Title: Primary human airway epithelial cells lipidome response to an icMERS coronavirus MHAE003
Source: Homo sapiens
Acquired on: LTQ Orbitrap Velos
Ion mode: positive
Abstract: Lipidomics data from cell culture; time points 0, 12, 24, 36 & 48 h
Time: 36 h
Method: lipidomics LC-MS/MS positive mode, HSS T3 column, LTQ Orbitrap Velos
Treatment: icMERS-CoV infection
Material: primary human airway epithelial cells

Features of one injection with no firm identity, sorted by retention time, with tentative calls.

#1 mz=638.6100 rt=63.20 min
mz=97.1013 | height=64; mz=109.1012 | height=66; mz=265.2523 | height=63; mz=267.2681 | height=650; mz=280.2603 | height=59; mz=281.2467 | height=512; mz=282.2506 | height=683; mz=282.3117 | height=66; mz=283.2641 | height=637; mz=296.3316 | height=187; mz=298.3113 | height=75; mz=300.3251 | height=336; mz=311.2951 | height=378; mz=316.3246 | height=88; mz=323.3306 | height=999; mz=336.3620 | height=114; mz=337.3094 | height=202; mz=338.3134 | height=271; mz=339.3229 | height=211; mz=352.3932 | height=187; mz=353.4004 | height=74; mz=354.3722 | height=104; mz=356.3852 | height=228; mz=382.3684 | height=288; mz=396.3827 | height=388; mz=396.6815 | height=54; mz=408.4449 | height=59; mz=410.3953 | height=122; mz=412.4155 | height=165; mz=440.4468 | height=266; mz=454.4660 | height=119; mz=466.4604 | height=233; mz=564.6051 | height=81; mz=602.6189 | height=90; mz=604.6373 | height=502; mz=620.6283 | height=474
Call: By mass alone: 109.1012 C8H13+, 97.1013 C7H13+.

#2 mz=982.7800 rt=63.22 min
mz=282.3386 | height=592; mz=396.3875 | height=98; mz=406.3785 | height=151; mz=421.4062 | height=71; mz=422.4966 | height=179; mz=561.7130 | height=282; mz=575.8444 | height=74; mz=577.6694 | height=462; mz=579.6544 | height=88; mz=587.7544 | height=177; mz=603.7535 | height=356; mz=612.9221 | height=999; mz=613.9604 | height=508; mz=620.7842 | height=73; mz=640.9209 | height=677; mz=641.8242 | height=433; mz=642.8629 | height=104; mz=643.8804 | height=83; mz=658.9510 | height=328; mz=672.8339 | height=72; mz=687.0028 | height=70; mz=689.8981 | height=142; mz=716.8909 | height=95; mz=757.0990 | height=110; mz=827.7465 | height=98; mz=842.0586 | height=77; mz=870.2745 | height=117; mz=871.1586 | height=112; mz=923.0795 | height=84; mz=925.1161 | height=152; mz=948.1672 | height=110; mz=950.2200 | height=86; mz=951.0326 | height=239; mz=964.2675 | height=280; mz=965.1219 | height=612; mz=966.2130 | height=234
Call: Ion formula probably C64H104NO6+. A better scan would help confirm this. Some main peaks are unassigned, so the spectrum may be mixed.

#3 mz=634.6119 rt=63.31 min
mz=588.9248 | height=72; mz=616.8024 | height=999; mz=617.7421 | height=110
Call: The ion is C41H80NO3+. A better scan would help confirm this.

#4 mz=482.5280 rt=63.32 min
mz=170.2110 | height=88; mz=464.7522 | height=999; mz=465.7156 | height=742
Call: The ion is C32H68NO+. A better scan would help confirm this.

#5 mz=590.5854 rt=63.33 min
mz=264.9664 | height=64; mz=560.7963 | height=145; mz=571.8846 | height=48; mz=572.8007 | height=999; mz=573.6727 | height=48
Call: The ion is C39H76NO2+. A better scan would help confirm this. Some main peaks are unassigned, so the spectrum may be mixed.

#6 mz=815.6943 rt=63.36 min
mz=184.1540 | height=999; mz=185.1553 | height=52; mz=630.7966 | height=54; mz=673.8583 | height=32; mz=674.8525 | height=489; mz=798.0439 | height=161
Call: Ion formula probably C47H96N2O6P+. A better scan would help confirm this. Some main peaks are unassigned, so the spectrum may be mixed.

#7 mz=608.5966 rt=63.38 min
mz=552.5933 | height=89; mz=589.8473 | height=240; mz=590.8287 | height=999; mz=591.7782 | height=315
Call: The ion is C39H78NO3+. A better scan would help confirm this.

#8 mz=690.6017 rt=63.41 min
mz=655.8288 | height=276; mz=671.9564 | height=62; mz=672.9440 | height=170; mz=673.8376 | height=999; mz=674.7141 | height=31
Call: The ion is C43H80NO5+. A better scan would help confirm this. Some main peaks are unassigned, so the spectrum may be mixed.
